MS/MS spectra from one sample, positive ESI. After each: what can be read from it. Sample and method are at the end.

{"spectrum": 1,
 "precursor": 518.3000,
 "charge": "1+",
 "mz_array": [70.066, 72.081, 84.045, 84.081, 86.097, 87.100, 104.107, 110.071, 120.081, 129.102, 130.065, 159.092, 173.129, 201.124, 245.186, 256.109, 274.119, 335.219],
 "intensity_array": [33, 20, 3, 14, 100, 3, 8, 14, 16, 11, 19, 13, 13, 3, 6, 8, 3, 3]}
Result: By mass alone: 173.129 C8H17N2O2+, 159.092 C10H11N2+, 130.065 C9H8N+, 129.102 C6H13N2O+, 120.081 C8H10N+, 110.071 C5H8N3+, 104.107 C5H14NO+, 86.097 C5H12N+, 84.081 C5H10N+, 72.081 C4H10N+, 70.066 C4H8N+. Possible markers: 130.065 (indole methylene), 120.081 (phenylalanine immonium), 86.097 (leucine or isoleucine immonium). No confident formula. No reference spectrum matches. Retention time: 222 s.

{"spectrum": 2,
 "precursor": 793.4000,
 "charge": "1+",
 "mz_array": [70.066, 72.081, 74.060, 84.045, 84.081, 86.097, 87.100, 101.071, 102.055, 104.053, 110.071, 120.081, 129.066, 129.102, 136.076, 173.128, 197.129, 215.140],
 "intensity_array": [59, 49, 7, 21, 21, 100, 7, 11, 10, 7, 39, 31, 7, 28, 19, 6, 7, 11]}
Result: By mass alone: 136.076 C8H10NO+, 129.102 C6H13N2O+, 129.066 C5H9N2O2+, 120.081 C8H10N+, 110.071 C5H8N3+, 102.055 C4H8NO2+, 101.071 C4H9N2O+, 86.097 C5H12N+, 84.081 C5H10N+, 84.045 C4H6NO+, 74.060 C3H8NO+, 72.081 C4H10N+, 70.066 C4H8N+. Possible markers: 136.076 (tyrosine immonium), 120.081 (phenylalanine immonium), 110.071 (histidine immonium). No confident formula. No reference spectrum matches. Retention time: 225 s.

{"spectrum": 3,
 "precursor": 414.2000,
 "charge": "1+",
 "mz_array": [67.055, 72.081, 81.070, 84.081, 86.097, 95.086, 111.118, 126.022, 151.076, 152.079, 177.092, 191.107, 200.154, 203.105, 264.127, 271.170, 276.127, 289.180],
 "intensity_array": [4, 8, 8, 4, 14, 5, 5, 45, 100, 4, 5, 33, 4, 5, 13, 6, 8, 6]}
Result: By mass alone: 86.097 C5H12N+, 81.070 C6H9+, 72.081 C4H10N+. Formula candidates: C20H29N3NaO5+ 0.09. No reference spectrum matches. Retention time: 241 s.

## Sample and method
Organism: Mus musculus
Mass spectrometer: Q Exactive
Method: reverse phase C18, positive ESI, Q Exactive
Material: colon
Extract: methanol-water (1:1)
Project: ABX 3D Mouse Plates 1-16
Repository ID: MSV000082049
